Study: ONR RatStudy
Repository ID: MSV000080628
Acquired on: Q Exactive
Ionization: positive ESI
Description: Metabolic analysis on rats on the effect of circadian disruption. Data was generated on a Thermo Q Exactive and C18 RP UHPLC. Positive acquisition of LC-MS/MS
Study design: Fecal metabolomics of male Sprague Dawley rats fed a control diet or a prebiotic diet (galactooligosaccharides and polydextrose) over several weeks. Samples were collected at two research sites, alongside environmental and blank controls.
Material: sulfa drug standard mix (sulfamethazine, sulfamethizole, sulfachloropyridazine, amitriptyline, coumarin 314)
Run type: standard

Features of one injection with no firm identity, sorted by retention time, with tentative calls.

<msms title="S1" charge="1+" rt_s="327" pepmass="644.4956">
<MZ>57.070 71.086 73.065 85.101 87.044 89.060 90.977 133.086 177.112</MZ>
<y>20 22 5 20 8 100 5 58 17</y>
<annotation>"C4H9+" "C5H11+" "C4H9O+" "C6H13+" "C4H7O2+" "C4H9O2+" "" "C6H13O3+" "C8H17O4+"</annotation>
</msms>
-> Tentatively CCCCCCCCCCCCOCCOCCOCCOCCOCCOCCOCCOCCOCCOCCO or a related isomer (C32H66O11, [M+NH4]+). Likely class: Organooxygen compounds.
Chance of each structure for C32H66O11 [M+NH4]+: CCCCCCCCCCCCOCCOCCOCCOCCOCCOCCOCCOCCOCCOCCO 52%; other 48%

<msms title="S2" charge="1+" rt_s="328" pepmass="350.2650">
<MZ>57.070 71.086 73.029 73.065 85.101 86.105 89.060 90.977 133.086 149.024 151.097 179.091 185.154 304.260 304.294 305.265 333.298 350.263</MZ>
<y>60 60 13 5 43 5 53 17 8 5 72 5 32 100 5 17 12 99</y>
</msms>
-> Mass differences fit CH2O2 to 304.260. Low-mass fragments fit 89.060 C4H9O2+, 85.101 C6H13+, 73.029 C3H5O2+, 71.086 C5H11+, 57.070 C4H9+.

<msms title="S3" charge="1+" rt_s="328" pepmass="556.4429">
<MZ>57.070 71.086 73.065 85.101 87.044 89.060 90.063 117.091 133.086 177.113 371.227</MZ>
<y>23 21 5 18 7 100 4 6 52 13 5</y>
<annotation>"C4H9+" "C5H11+" "C4H9O+" "C6H13+" "C4H7O2+" "C4H9O2+" "" "C6H13O2+" "C6H13O3+" "C8H17O4+" "C16H35O9+"</annotation>
</msms>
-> [M+NH4]+ of C28H58O9; probably Octaethylene glycol monododecyl ether, CCCCCCCCCCCCOCCOCCOCCOCCOCCOCCOCCOCCO or a near isomer. Likely class: Organooxygen compounds.
Chance of each structure for C28H58O9 [M+NH4]+: Octaethylene glycol monododecyl ether, CCCCCCCCCCCCOCCOCCOCCOCCOCCOCCOCCOCCO 74%; other 26%

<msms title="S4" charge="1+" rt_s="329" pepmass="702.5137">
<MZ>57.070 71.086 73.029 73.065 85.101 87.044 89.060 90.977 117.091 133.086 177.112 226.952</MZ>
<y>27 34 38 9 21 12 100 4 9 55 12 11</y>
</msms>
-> Low-mass fragments fit 89.060 C4H9O2+, 87.044 C4H7O2+, 85.101 C6H13+, 73.029 C3H5O2+, 71.086 C5H11+, 57.070 C4H9+. Formula candidates: C38H72NO10+, score 0.23.

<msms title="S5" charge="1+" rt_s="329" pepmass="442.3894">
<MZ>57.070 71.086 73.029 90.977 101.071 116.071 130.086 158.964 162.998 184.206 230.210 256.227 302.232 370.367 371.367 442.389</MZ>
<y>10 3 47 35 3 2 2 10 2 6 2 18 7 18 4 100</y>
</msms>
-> Low-mass fragments fit 101.071 C4H9N2O+, 73.029 C3H5O2+, 71.086 C5H11+, 57.070 C4H9+.

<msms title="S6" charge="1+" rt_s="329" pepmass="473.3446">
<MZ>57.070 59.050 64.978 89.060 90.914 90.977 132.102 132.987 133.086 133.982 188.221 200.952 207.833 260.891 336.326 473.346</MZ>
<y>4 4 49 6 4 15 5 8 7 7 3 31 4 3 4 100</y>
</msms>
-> Tentative composition C24H50NaO7+. This ion alone may not settle the call.

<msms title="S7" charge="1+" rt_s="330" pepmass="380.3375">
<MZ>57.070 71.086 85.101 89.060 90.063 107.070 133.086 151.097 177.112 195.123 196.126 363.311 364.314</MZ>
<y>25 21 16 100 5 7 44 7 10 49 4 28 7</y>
<annotation>"C4H9+" "C5H11+" "C6H13+" "" "" "C4H11O3+" "" "C6H15O4+" "" "C8H19O5+" "" "C20H43O5+ (loss of NH3)" ""</annotation>
</msms>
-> Tentatively 3,6,9,12-Tetraoxatetracosan-1-ol, CCCCCCCCCCCCOCCOCCOCCOCCO or a related isomer (C20H42O5, [M+NH4]+). Likely class: Organooxygen compounds.
Chance of each structure for C20H42O5 [M+NH4]+: 3,6,9,12-Tetraoxatetracosan-1-ol, CCCCCCCCCCCCOCCOCCOCCOCCO 67%; 2-[2-[2-(2-dodecan-2-yloxyethoxy)ethoxy]ethoxy]ethanol, CCCCCCCCCCC(C)OCCOCCOCCOCCO 9%; 2-[2-[2-(2-dodecan-3-yloxyethoxy)ethoxy]ethoxy]ethanol, CCCCCCCCCC(CC)OCCOCCOCCOCCO 6%; other 18%

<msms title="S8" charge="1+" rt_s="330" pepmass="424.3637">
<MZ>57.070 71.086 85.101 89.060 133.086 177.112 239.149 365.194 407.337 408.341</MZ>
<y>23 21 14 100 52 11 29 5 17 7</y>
<annotation>"C4H9+" "C5H11+" "C6H13+" "" "" "" "C10H23O6+" "" "C22H47O6+ (loss of NH3)" ""</annotation>
</msms>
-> Tentatively Laureth-5, CCCCCCCCCCCCOCCOCCOCCOCCOCCO or a related isomer (C22H46O6, [M+NH4]+).
Chance of each structure for C22H46O6 [M+NH4]+: Laureth-5, CCCCCCCCCCCCOCCOCCOCCOCCOCCO 69%; CCCCCC(C)CCCCCOCCOCCOCCOCCOCCO 7%; CCCCCCCCC(C)CCOCCOCCOCCOCCOCCO 6%; CCCCCCC(C)CCCCOCCOCCOCCOCCOCCO 3%; other 15%
